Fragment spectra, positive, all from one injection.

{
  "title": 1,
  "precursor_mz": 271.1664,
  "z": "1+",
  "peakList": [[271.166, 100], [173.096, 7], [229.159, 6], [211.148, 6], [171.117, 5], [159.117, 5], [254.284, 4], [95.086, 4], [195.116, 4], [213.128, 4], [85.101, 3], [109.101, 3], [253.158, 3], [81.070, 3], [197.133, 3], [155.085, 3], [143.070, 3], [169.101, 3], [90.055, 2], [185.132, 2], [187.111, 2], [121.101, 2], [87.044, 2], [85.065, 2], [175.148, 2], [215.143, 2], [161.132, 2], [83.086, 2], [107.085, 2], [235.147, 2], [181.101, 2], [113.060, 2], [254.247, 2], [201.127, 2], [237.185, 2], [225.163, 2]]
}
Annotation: Small ions: 159.117 C12H15+, 121.101 C9H13+, 109.101 C8H13+, 107.085 C8H11+, 95.086 C7H11+, 90.055 C3H8NO2+, 87.044 C4H7O2+, 85.101 C6H13+, 83.086 C6H11+, 81.070 C6H9+. Retention 9.9 min.

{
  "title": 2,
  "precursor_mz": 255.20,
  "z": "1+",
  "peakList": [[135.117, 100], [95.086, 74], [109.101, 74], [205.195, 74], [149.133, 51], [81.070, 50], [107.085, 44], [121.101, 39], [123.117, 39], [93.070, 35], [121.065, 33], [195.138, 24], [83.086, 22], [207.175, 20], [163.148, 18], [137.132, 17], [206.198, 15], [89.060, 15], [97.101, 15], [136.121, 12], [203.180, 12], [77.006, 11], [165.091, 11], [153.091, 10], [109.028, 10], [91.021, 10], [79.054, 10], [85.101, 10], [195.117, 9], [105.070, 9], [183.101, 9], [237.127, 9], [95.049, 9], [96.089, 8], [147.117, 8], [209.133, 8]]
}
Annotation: No confident match or formula. Retention 10.0 min.

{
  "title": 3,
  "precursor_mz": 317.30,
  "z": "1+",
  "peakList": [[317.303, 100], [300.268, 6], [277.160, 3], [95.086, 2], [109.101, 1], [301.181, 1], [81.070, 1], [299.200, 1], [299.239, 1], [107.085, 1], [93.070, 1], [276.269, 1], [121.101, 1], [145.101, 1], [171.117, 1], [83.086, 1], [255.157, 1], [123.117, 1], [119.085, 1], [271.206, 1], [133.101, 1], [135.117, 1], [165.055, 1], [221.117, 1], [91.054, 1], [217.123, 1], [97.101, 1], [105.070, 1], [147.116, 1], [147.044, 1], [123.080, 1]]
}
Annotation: Small ions: 109.101 C8H13+, 105.070 C8H9+, 97.101 C7H13+, 95.086 C7H11+, 93.070 C7H9+, 91.054 C7H7+, 83.086 C6H11+, 81.070 C6H9+. Retention 10.0 min.

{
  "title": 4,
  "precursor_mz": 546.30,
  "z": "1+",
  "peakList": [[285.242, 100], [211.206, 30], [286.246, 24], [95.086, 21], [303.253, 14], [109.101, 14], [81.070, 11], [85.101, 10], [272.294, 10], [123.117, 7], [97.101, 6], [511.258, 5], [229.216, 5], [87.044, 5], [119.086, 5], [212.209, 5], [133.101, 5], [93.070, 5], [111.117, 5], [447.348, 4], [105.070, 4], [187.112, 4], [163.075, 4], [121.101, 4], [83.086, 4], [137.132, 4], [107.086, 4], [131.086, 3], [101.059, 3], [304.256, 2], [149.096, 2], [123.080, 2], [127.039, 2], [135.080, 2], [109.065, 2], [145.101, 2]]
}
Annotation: Small ions: 109.101 C8H13+, 97.101 C7H13+, 95.086 C7H11+, 87.044 C4H7O2+, 85.101 C6H13+, 81.070 C6H9+. Retention 9.8 min.

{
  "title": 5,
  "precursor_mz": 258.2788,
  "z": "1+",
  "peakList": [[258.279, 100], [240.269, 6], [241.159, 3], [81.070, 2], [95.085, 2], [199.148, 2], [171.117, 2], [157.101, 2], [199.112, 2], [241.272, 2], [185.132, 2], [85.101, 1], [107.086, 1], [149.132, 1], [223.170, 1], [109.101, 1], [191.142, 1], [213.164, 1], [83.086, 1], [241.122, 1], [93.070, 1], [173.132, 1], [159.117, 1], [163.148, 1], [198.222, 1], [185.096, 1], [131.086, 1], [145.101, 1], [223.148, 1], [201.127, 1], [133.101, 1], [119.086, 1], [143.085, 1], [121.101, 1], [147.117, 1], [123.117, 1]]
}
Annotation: Small ions: 85.101 C6H13+. Retention 9.9 min.

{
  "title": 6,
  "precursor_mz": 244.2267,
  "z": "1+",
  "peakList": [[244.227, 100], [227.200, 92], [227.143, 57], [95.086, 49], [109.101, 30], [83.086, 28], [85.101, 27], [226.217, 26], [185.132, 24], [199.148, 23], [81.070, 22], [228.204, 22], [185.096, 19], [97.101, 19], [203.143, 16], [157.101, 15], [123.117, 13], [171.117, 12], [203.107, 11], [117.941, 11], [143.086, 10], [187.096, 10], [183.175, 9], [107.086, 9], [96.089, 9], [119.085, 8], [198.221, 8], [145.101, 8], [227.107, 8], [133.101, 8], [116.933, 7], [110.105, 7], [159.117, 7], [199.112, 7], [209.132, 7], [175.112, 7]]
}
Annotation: Small ions: 97.101 C7H13+, 85.101 C6H13+, 83.086 C6H11+. Retention 9.8 min.

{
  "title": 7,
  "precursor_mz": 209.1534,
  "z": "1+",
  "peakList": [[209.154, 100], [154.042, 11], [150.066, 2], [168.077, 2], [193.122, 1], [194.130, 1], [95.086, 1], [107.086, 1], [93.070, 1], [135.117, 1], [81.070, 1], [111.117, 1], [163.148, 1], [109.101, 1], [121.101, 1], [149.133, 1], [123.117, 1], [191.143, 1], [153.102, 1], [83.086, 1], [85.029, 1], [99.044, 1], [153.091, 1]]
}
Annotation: Small ions: 149.133 C11H17+, 135.117 C10H15+, 123.117 C9H15+, 121.101 C9H13+, 111.117 C8H15+, 109.101 C8H13+, 107.086 C8H11+, 95.086 C7H11+, 93.070 C7H9+, 85.029 C4H5O2+, 83.086 C6H11+, 81.070 C6H9+. Retention 9.9 min.

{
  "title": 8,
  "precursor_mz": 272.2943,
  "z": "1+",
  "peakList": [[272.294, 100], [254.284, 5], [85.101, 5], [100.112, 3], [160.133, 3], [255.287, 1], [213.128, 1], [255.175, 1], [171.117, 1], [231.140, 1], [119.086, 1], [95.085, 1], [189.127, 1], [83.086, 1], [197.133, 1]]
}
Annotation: Small ions: 100.112 C6H14N+, 85.101 C6H13+. Retention 9.9 min.

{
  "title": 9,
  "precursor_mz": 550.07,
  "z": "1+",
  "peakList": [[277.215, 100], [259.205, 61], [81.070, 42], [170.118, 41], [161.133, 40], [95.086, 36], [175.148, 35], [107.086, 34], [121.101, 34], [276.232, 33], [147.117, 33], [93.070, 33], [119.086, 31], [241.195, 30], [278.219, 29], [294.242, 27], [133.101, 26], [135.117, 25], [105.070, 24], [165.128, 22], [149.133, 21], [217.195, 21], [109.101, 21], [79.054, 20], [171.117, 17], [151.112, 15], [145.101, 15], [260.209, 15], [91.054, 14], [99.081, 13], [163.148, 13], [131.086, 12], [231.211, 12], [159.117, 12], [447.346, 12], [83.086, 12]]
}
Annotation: Small ions: 163.148 C12H19+, 161.133 C12H17+, 149.133 C11H17+, 147.117 C11H15+, 145.101 C11H13+, 135.117 C10H15+, 133.101 C10H13+, 131.086 C10H11+, 121.101 C9H13+, 119.086 C9H11+, 109.101 C8H13+, 107.086 C8H11+, 105.070 C8H9+, 95.086 C7H11+, 93.070 C7H9+, 83.086 C6H11+, 81.070 C6H9+, 79.054 C6H7+. Retention 9.9 min.

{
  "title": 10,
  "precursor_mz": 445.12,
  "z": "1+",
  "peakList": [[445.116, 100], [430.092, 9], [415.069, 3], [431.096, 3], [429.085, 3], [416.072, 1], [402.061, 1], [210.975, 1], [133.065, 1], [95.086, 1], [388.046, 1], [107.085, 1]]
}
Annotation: Small ions: 107.085 C8H11+, 95.086 C7H11+. Retention 10.0 min.

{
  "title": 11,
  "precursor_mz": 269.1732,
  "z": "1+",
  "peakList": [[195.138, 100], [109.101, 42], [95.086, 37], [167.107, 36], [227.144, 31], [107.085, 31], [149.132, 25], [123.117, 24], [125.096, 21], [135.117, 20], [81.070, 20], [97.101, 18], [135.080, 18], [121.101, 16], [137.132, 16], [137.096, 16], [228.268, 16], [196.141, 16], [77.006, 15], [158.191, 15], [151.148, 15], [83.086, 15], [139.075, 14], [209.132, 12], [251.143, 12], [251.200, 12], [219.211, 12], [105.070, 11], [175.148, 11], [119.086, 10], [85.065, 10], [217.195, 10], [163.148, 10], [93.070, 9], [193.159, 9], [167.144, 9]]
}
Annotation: Small ions: 163.148 C12H19+, 151.148 C11H19+, 149.132 C11H17+, 137.132 C10H17+, 135.117 C10H15+, 123.117 C9H15+, 121.101 C9H13+, 119.086 C9H11+, 109.101 C8H13+, 107.085 C8H11+, 105.070 C8H9+, 97.101 C7H13+, 95.086 C7H11+, 93.070 C7H9+, 83.086 C6H11+, 81.070 C6H9+. Retention 9.8 min.

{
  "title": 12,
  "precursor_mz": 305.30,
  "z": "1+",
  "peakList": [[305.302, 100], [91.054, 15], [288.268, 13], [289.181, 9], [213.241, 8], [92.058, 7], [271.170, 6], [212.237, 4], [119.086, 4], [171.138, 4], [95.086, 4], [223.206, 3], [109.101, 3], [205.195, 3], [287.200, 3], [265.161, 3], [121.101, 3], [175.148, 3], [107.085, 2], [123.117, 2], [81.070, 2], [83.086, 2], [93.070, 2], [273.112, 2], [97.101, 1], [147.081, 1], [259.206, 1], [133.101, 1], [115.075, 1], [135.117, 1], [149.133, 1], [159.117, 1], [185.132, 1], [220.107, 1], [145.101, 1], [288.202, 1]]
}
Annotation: Tentatively Benzododecinium, CCCCCCCCCCCC[N+](C)(C)Cc1ccccc1 or a related isomer (C21H38N, [M]+). What was isolated is the M+1 isotope of that ion. Estimated probability 0.63. Retention 10.0 min.

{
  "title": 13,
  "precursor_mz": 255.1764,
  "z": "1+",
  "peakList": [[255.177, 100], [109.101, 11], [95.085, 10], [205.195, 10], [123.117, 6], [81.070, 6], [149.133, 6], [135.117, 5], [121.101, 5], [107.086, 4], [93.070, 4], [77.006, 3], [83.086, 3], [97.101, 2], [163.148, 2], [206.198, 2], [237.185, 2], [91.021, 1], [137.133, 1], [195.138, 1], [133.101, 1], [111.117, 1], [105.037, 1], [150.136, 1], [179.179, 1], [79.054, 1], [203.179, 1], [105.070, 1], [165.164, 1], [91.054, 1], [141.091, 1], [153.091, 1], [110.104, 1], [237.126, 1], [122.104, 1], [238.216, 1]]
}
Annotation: Small ions: 163.148 C12H19+, 149.133 C11H17+, 137.133 C10H17+, 133.101 C10H13+, 123.117 C9H15+, 121.101 C9H13+, 111.117 C8H15+, 109.101 C8H13+, 107.086 C8H11+, 97.101 C7H13+, 95.085 C7H11+, 93.070 C7H9+, 91.054 C7H7+, 83.086 C6H11+, 81.070 C6H9+, 79.054 C6H7+. Retention 9.9 min.

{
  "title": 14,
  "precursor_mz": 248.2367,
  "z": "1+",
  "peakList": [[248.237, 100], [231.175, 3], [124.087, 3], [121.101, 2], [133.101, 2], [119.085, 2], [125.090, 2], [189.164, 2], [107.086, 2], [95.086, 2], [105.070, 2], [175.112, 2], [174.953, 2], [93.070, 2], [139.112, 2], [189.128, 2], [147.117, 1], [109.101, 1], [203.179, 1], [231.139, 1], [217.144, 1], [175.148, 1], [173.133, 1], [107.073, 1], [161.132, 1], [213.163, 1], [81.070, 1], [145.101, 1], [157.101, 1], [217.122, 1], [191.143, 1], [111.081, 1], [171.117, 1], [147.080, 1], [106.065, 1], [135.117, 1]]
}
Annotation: Small ions: 147.117 C11H15+, 135.117 C10H15+, 133.101 C10H13+, 121.101 C9H13+, 119.085 C9H11+, 109.101 C8H13+, 107.086 C8H11+, 106.065 C7H8N+, 105.070 C8H9+, 95.086 C7H11+, 93.070 C7H9+, 81.070 C6H9+. Retention 9.8 min.

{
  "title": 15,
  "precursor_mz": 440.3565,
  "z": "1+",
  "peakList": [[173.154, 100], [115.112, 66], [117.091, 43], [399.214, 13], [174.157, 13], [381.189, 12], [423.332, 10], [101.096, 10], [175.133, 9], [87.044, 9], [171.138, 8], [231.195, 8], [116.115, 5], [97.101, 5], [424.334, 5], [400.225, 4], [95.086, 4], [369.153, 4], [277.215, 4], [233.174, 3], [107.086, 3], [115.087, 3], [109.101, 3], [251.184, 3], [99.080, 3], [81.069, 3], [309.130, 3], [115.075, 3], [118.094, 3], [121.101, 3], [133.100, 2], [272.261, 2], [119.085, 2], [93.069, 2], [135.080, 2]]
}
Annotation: Small ions: 87.044 C4H7O2+. Retention 10.0 min.

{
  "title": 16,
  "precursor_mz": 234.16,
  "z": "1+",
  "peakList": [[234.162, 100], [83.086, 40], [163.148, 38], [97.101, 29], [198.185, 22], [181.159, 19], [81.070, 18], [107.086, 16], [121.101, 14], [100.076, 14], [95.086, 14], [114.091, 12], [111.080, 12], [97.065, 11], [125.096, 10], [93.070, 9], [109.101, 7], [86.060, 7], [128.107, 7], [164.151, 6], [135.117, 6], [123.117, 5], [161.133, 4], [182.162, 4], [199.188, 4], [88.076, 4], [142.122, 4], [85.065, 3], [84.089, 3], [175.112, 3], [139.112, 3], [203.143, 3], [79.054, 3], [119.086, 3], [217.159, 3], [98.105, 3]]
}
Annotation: Small ions: 163.148 C12H19+, 161.133 C12H17+, 135.117 C10H15+, 123.117 C9H15+, 121.101 C9H13+, 119.086 C9H11+, 109.101 C8H13+, 107.086 C8H11+, 97.101 C7H13+, 95.086 C7H11+, 93.070 C7H9+, 88.076 C4H10NO+, 86.060 C4H8NO+, 83.086 C6H11+, 81.070 C6H9+, 79.054 C6H7+. Retention 9.8 min.

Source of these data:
Source given for the study: environmental samples
Acquired on: Q Exactive
Preparation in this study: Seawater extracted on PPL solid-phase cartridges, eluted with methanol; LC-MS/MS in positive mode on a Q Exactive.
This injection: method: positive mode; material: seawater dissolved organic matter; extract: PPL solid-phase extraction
Study: Marine DOM Hawaii K-Bay Survey
Accession: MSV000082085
